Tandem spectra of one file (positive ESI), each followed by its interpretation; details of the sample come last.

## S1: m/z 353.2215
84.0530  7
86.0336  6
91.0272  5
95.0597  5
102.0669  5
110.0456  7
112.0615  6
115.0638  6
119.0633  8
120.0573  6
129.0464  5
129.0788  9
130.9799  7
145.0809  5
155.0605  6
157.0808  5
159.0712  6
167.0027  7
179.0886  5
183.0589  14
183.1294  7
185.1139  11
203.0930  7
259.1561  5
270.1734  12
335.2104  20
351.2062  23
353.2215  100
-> Neutral losses: H2O to 335.2104. Formula: undetermined. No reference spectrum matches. Retention time: 4.1 min.

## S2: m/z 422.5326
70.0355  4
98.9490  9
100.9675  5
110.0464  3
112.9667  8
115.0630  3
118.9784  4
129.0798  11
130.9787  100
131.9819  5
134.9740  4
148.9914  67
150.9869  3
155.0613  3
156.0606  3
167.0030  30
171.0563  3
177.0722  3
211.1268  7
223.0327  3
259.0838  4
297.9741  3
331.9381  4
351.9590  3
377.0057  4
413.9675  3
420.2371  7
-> Likely inorganic or metal-containing ion. Retention time: 4.2 min.

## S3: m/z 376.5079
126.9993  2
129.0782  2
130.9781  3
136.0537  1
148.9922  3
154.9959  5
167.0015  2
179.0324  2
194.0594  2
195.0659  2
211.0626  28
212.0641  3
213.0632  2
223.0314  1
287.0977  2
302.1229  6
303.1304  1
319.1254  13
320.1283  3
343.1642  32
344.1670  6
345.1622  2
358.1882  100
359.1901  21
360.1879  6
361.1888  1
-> Likely inorganic or metal-containing ion. This scan alone may not settle the call. Retention time: 4.6 min.

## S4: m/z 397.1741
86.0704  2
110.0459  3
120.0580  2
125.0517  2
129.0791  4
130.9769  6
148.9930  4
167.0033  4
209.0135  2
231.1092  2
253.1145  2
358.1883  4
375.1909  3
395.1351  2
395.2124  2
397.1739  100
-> Best ion formula, uncertain: C20H26N2NaO5+. This scan alone may not settle the call. Retention time: 4.6 min.

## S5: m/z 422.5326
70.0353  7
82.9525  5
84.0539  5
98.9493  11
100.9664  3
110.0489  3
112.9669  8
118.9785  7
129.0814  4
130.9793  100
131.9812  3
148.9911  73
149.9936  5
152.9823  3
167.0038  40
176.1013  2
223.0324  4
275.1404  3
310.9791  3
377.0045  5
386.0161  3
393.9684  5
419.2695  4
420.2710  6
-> Likely inorganic or metal-containing ion. Retention time: 4.8 min.

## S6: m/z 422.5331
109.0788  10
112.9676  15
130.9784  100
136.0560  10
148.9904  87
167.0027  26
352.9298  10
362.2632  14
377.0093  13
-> Likely inorganic or metal-containing ion. Retention time: 5.4 min.

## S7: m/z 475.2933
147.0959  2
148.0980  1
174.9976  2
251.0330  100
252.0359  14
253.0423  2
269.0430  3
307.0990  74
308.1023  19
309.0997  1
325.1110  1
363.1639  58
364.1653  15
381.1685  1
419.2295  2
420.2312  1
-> Best ion formula, uncertain: C26H35N8O+. This ion alone may not settle the call. Much of the strong signal is not assigned to this ion. Retention time: 5.7 min.

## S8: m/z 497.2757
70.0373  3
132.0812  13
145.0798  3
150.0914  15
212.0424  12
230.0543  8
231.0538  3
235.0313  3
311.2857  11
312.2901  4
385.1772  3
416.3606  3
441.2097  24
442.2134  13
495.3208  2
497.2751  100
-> Best ion formula, uncertain: C26H34N8NaO+. This scan alone may not settle the call. Retention time: 5.7 min.

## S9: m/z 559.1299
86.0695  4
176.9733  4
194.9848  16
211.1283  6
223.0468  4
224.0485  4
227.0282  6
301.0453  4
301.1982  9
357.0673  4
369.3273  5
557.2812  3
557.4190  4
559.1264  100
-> Best ion formula, uncertain: C26H25ClN6NaO3S+. This scan alone may not settle the call. Retention time: 6.2 min.
Candidates for C26H25ClN6O3S [M+Na]+, with the chance of each: N#CCCN(C1CCCC1)S(=O)(=O)c1ccc(Nc2ncc3c(n2)-c2ccc(Cl)cc2NC(=O)C3)cc1, p=0.08; [C-]#[N+]CCN(C1CCCC1)S(=O)(=O)c1ccc(Nc2ncc3c(n2)-c2ccc(Cl)cc2NC(=O)C3)cc1, p=0.03; not listed, p=0.89

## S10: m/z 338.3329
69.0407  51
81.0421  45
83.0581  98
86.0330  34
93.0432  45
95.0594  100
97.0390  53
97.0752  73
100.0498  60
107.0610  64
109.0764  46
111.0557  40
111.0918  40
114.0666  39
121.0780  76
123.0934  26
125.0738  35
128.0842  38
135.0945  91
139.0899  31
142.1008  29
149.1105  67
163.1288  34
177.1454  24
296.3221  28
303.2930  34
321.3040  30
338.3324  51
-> Neutral losses: C2H2O to 296.3221. Low-mass fragments fit 114.0666 C4H8N3O+, 111.0918 C6H11N2+, 111.0557 C5H7N2O+, 109.0764 C6H9N2+. Formula: undetermined. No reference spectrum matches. Retention time: 6.8 min.

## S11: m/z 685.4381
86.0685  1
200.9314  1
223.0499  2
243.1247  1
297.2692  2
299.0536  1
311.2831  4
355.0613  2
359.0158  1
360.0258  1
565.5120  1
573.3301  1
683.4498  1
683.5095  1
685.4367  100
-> Ion formula C42H63NaO4P+; adduct and structure open. This ion alone may not settle the call. Retention time: 6.9 min.

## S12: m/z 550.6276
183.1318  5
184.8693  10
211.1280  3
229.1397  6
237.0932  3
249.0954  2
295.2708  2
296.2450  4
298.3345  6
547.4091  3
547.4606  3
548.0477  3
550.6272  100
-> Likely inorganic or metal-containing ion. This scan alone may not settle the call. Retention time: 7.0 min.

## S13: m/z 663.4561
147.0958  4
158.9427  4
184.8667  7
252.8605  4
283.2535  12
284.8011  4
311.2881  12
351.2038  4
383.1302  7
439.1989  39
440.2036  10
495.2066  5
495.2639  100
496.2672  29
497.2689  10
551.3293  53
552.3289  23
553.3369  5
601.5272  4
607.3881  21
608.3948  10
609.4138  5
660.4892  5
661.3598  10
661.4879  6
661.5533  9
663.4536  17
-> Ion formula C42H64O4P+; adduct and structure open. This scan alone may not settle the call. Retention time: 7.0 min.

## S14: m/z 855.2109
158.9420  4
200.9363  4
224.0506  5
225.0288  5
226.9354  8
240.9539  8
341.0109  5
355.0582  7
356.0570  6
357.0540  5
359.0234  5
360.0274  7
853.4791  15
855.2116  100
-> Best ion formula, uncertain: C42H40NaO18+. This scan alone may not settle the call. Retention time: 7.7 min.

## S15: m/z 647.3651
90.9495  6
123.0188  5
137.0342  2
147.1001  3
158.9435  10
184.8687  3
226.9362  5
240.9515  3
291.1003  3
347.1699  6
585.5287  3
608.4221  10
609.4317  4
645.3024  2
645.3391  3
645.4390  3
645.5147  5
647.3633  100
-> Low-mass fragments fit 137.0342 C6H5N2O2+, 123.0188 C5H3N2O2+. Formula: undetermined. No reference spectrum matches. Retention time: 7.8 min.

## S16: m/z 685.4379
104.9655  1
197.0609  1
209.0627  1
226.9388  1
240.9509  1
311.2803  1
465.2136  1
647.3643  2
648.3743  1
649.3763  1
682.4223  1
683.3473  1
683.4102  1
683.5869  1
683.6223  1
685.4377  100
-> Best ion formula, uncertain: C42H63NaO4P+. This ion alone may not settle the call. Retention time: 7.8 min.

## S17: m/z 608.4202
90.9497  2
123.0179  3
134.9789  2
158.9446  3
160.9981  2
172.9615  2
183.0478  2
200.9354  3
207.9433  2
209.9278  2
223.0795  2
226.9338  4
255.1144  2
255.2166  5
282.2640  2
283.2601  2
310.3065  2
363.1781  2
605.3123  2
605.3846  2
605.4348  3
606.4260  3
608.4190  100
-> Best ion formula, uncertain: C31H64NO6P2+. This scan alone may not settle the call. Retention time: 7.9 min.

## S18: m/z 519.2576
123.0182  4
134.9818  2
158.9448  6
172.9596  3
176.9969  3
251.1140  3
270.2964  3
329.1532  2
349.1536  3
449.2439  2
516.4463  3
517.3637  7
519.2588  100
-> Best ion formula, uncertain: C27H34F3N4O3+. This scan alone may not settle the call. Retention time: 8.1 min.

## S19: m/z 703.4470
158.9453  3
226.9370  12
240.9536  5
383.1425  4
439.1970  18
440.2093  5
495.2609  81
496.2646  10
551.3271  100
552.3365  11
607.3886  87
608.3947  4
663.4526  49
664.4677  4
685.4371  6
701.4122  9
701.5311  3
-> Best ion formula, uncertain: C42H65NaO5P+. Retention time: 8.5 min.

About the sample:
Organism or sample type: Staphylococcus sp.
Acquired on: impact HD
Material: culture extract of skin isolate
Setting: human skin isolate
Extract: SPE HLB, 100% MeOH elution
Medium: TSB
Project: Human Skin Microbiome Isolates
